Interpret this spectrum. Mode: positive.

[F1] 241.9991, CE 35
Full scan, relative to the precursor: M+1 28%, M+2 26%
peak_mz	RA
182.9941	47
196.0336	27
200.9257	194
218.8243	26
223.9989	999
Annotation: Likely inorganic or metal-containing ion. This scan alone may not settle the call. (p = 0.78). Retention 9.7 min.

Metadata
Listed for the study as a whole: Petroselinum crispum, blank sample
Mass spectrometer: LTQ-FT (Thermo Fisher Scientific)
This injection: organism: Petroselinum crispum; tissue: shoot; cultivar: Paramount; treatment: cultivation shelf grown
Project: LC-MS analysis of parsley
